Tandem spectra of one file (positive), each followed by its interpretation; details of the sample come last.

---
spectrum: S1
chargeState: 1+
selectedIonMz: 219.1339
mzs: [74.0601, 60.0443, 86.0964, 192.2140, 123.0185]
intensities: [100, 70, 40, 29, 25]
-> C9H19N2O4+; most likely C9H18N2O4 as [M+H]+. No structure assigned. Estimated probability 0.78. Observed at 13.3 min. Collision energy 50.

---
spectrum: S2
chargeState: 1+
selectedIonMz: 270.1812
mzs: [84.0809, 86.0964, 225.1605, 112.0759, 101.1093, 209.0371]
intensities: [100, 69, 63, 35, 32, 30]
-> Ion formula probably C13H24N3O3+. Estimated probability 0.57. Observed at 13.3 min. Collision energy 50.

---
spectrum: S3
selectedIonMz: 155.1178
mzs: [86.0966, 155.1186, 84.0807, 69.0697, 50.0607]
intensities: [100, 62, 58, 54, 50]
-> C8H15N2O+; most likely C8H14N2O as [M+H]+. No structure assigned. Estimated probability 0.85. Observed at 13.3 min. Collision energy 50.

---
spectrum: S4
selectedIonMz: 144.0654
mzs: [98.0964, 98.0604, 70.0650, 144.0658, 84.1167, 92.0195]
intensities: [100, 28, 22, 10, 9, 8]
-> C6H10NO3+; most likely C6H9NO3 as [M+H]+. No structure assigned. Some main peaks are unassigned, so the spectrum may be mixed. The spectrum may be mixed. Observed at 13.3 min. Collision energy 50.

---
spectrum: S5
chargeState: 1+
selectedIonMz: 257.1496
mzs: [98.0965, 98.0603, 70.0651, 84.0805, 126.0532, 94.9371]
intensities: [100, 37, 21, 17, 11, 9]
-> C12H21N2O4+; most likely C12H20N2O4 as [M+H]+. No structure assigned. Class: Carboxylic acids and derivatives. Estimated probability 0.76. Observed at 13.3 min. Collision energy 50.
Ranked candidates for C12H20N2O4 [M+H]+: CCC(C)C(NC(=O)CN1CCCC1=O)C(=O)O, p=10%; CC(C)CC(NC(=O)C1CCCN1C=O)C(=O)O (in silico), p=6%; CCC(C)C(NC(=O)C1CCCN1C=O)C(=O)O (in silico), p=5%; CC(C)CC(NC(=O)CN1CCCC1=O)C(=O)O, p=3%; other, p=76%

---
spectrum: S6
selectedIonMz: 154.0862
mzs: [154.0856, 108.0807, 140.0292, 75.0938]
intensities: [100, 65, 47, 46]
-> Composition C8H12NO2+; not identified further. Observed at 13.3 min. Collision energy 50.

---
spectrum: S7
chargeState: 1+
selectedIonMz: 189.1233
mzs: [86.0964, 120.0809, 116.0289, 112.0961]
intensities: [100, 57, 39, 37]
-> Ion formula probably C8H17N2O3+. Observed at 13.4 min. Collision energy 50.

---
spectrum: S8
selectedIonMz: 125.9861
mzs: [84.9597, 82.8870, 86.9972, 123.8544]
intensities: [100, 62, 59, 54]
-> Reads as inorganic or metal-containing ion. Estimated probability 0.65. The spectrum may be mixed. Observed at 13.4 min. Collision energy 50.

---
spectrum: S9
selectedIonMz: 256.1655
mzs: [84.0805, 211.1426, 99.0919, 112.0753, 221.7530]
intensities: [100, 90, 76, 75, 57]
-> Composition C12H22N3O3+; not identified further. This scan alone may not settle the call. Estimated probability 0.97. Observed at 13.4 min. Collision energy 50.

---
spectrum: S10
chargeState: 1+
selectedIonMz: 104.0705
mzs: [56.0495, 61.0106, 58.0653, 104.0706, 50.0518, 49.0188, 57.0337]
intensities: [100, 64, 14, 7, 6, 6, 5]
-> C4H10NO2+; most likely C4H9NO2 as [M+H]+. No structure assigned. Estimated probability 0.85. Observed at 13.4 min. Collision energy 50.
Ranked candidates for C4H9NO2 [M+H]+: (3-aminooxetan-3-yl)methanol, NC1(CO)COC1, p=11%; other, p=89%

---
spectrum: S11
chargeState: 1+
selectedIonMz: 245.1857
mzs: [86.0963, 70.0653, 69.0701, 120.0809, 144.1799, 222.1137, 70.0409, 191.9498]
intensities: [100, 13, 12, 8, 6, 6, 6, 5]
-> [M+H]+ of C12H24N2O3; a weak lead is H-Leu-Ile-OH, CCC(C)C(NC(=O)C(N)CC(C)C)C(=O)O or something close to it. Estimated probability 0.56. Observed at 13.4 min. Collision energy 50.

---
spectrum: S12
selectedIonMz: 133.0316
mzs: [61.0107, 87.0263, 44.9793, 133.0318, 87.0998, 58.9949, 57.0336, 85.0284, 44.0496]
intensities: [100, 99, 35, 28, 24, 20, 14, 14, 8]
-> C5H9O2S+; most likely C5H8O2S as [M+H]+. No structure assigned. Estimated probability 0.73. The spectrum may be mixed. Observed at 13.4 min. Collision energy 50.
Ranked candidates for C5H8O2S [M+H]+: 3-methylsulfanyloxolan-2-one, CSC1CCOC1=O, p=19%; other, p=81%

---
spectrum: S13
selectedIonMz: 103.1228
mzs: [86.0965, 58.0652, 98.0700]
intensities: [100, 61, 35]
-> C5H15N2+; most likely C5H14N2 as [M+H]+. No structure assigned. Estimated probability 0.82. Observed at 13.4 min. Collision energy 50.
Ranked candidates for C5H14N2 [M+H]+: Dimethylaminopropylamine, CN(C)CCCN, p=25%; N-Isopropylethylenediamine, CC(C)NCCN, p=7%; 2-N'-ethylpropane-2,2-diamine, CCNC(C)(C)N, p=6%; other, p=62%

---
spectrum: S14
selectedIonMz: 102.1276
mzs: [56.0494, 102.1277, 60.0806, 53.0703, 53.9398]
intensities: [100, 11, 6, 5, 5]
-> Composition C6H16N+; not identified further. The spectrum may be mixed. Observed at 13.4 min. Collision energy 50.

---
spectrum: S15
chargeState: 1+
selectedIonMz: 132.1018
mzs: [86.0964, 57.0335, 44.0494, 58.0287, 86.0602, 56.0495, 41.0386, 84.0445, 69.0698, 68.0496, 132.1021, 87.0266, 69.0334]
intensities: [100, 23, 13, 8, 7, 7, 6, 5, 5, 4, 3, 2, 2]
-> Likely Leucine, CC(C)CC(N)C(=O)O or a close isomer (C6H13NO2, [M+H]+). Estimated probability 0.84. Observed at 13.4 min. Collision energy 50.
Ranked candidates for C6H13NO2 [M+H]+: Leucine, CC(C)CC(N)C(=O)O, p=84%; other, p=16%

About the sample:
Organism: Escherichia coli
MS platform: Thermo Orbitrap Exploris 240
Sample: dose: 4x MIC; time: 4 h; strain: clinical isolate; material: culture supernatant
Dataset: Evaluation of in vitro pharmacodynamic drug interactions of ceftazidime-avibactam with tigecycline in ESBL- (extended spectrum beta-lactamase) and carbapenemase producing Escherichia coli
